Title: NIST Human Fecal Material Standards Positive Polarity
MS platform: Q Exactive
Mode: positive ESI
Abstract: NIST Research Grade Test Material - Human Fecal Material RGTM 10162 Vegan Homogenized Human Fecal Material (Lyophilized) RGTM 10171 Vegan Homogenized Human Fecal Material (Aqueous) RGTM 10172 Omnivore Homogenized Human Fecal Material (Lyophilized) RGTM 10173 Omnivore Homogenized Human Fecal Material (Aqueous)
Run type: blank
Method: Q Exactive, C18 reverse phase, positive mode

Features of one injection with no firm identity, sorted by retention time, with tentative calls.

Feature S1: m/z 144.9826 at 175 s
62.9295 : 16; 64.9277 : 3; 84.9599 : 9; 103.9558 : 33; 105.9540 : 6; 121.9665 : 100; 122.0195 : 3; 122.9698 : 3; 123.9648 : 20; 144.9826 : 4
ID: Reads as inorganic or metal-containing ion. (p = 0.80)

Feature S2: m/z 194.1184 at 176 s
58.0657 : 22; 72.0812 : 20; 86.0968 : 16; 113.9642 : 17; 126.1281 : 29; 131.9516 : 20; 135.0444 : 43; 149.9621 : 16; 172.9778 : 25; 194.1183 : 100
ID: Likely formula C11H15NO2 ([M+H]+, ion C11H16NO2+).

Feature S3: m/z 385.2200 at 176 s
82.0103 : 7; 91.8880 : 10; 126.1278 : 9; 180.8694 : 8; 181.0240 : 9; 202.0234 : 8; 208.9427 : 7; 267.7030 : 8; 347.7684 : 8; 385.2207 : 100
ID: Ion formula probably C18H34NaO7+. This ion alone may not settle the call.

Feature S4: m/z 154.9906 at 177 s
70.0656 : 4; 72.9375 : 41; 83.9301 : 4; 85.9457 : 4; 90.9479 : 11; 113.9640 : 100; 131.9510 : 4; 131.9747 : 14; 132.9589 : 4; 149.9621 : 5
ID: Reads as inorganic or metal-containing ion. (p = 0.80)

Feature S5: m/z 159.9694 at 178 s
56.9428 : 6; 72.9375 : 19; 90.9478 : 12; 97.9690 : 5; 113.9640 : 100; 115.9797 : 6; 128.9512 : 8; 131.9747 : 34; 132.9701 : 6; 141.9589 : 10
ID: Reads as inorganic or metal-containing ion. (p = 0.80)

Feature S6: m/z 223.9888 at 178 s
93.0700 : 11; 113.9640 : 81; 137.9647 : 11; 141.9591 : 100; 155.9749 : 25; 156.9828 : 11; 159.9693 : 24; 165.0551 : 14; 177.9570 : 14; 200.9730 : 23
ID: Reads as inorganic or metal-containing ion. (p = 0.80)

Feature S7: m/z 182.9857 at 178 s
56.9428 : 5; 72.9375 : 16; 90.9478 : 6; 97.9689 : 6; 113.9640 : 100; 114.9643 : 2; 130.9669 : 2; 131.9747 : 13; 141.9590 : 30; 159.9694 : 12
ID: Reads as inorganic or metal-containing ion. (p = 0.80)

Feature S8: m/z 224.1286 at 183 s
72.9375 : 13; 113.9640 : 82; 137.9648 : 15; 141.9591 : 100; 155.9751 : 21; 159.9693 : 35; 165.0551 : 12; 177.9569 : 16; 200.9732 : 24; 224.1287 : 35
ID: Ion formula probably C12H18NO3+. The call may need more than this one scan. Some main peaks are unassigned, so the spectrum may be mixed.

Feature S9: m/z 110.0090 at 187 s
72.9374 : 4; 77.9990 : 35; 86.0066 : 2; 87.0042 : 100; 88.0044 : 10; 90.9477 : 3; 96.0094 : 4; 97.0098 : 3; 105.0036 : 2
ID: Reads as magnesium adduct ion (MgC3H4NO2+). (p = 0.76)

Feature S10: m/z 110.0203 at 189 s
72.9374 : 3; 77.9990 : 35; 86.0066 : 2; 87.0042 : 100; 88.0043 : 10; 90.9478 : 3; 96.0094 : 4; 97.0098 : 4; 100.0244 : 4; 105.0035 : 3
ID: Reads as magnesium adduct ion (MgC2H4N3O+). (p = 0.91)

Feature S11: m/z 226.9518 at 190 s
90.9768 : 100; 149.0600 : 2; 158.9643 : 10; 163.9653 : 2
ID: Reads as salt cluster ion (C3HO4F3Na3+). (p = 0.97)

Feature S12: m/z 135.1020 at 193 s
72.0812 : 13; 73.0652 : 100 = C4H9O+ from *CCOCC; 74.0685 : 5; 78.0810 : 6; 89.0600 : 18 = C4H9O2+; 91.0544 : 29; 99.1045 : 10; 118.0823 : 5; 126.1277 : 7
ID: [M+H]+ of C6H14O3, probably 2-(2-Ethoxyethoxy)ethanol, CCOCCOCCO. Class: Organooxygen compounds. (p = 0.81).
Structure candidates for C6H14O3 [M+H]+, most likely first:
0.81 2-(2-Ethoxyethoxy)ethanol, CCOCCOCCO
0.19 other

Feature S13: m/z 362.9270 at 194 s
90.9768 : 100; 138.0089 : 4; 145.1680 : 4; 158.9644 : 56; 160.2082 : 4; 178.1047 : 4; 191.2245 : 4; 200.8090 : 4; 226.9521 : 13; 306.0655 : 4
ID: Reads as salt cluster ion (C5H5O10Na6+). (p = 0.94)

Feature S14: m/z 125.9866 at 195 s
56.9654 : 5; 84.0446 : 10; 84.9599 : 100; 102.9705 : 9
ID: Reads as calcium adduct ion (CaC3H4NO2+). (p = 0.65)

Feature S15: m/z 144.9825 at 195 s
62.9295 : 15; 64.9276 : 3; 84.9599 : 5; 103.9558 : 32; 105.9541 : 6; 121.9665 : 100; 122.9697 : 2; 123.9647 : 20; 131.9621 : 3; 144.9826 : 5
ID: Reads as inorganic or metal-containing ion. (p = 0.80)

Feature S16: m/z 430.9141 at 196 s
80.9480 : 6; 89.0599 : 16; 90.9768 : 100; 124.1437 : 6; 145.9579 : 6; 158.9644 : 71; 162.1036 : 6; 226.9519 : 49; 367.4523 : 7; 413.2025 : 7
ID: Reads as inorganic or metal-containing ion. (p = 0.80)

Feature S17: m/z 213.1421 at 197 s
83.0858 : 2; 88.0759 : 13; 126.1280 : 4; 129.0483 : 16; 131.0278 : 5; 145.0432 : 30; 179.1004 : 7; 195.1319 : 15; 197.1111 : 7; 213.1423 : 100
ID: Neutral losses: H2O to 195.1319. Fragments with one fitting formula: 126.1280 C8H16N+, 83.0858 C6H11+.

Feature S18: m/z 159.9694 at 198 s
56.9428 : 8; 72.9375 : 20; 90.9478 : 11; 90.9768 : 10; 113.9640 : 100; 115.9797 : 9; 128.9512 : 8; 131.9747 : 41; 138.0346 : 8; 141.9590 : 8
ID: Reads as inorganic or metal-containing ion. (p = 0.80)

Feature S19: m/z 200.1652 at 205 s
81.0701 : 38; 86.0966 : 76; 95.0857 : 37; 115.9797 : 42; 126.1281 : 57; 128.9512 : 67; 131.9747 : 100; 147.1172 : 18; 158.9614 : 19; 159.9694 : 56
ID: The ion is C11H22NO2+. A better scan would help confirm this. Some main peaks are unassigned, so the spectrum may be mixed.

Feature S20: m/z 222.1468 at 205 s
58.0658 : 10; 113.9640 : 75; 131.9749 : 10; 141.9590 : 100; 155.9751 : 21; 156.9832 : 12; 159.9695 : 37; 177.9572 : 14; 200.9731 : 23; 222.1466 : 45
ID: Reads as inorganic or metal-containing ion. (p = 0.80)

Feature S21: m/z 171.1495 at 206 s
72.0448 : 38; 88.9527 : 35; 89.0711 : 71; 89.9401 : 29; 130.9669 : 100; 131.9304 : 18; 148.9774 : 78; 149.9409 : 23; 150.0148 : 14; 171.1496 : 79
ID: The ion is C9H19N2O+. Some main peaks are unassigned, so the spectrum may be mixed.

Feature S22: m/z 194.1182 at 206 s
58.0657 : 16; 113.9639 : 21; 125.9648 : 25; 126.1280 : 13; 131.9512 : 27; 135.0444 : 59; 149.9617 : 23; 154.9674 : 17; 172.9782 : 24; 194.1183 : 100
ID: Likely formula C11H15NO2 ([M+H]+, ion C11H16NO2+).

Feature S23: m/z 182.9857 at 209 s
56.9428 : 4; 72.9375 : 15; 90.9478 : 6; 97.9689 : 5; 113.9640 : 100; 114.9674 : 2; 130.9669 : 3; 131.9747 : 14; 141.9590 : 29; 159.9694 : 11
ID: Reads as inorganic or metal-containing ion. (p = 0.80)

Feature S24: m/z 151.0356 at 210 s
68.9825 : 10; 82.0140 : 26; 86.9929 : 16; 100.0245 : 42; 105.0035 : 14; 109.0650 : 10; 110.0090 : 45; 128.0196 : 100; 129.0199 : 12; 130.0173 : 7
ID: Reads as magnesium adduct ion (MgC5H7N2O2+). (p = 0.79)

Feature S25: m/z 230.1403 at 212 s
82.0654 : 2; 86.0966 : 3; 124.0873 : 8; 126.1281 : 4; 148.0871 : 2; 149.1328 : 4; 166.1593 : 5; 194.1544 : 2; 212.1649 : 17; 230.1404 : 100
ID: Ion formula probably C12H16N5+.

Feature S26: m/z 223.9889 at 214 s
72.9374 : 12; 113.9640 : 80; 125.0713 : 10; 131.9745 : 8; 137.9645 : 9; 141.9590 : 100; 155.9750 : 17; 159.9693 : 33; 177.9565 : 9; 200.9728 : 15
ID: Reads as inorganic or metal-containing ion. (p = 0.80)

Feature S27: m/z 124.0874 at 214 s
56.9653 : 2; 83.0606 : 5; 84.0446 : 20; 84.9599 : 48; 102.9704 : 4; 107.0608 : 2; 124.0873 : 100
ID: Ion formula probably C6H10N3+. May be an in-source fragment.

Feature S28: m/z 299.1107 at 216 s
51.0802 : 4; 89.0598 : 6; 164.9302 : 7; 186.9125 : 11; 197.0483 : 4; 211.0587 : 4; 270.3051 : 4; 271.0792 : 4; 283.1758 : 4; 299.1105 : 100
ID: The ion is C12H20NaO7+. A better scan would help confirm this.

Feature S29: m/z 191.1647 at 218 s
57.0705 : 18 = C4H9+; 59.0497 : 100 = C3H7O+; 105.9632 : 10; 107.9602 : 5; 110.0091 : 12; 123.0919 : 6; 128.0197 : 41; 133.0654 : 6; 139.9825 : 4; 149.9531 : 6
ID: Likely formula C10H22O3 ([M+H]+, ion C10H23O3+). Class: Organooxygen compounds. (p = 0.89).
Structure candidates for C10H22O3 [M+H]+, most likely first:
0.27 1-(1-butoxypropan-2-yloxy)propan-2-ol, CCCCOCC(C)OCC(C)O
0.05 2-(2-butoxypropoxy)propan-1-ol, CCCCOC(C)COC(C)CO
0.03 3-(3-butoxypropoxy)propan-1-ol, CCCCOCCCOCCCO (in silico)
0.03 1-(2-butoxypropoxy)propan-2-ol, CCCCOC(C)COCC(C)O
0.62 other

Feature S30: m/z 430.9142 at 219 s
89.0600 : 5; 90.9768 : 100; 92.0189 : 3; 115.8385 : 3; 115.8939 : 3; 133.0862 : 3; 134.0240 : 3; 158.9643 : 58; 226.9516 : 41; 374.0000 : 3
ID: Reads as inorganic or metal-containing ion. (p = 0.80)

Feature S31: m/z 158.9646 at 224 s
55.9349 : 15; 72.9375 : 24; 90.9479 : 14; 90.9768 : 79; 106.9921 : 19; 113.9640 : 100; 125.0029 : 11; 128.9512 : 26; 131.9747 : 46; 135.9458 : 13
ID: Reads as inorganic or metal-containing ion. (p = 0.80)

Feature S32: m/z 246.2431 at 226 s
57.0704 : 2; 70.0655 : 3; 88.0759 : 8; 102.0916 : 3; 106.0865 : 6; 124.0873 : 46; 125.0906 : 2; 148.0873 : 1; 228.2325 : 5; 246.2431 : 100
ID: The ion is C14H32NO2+.

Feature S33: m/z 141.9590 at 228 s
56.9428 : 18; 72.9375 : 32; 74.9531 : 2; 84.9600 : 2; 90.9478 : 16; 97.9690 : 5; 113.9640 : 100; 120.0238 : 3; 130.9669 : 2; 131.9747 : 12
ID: Reads as inorganic or metal-containing ion. (p = 0.80)

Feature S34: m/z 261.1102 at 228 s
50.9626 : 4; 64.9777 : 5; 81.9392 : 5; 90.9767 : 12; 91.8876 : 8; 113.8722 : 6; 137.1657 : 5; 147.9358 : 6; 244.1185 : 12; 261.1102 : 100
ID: The ion is C13H18NaO4+. This ion alone may not settle the call.
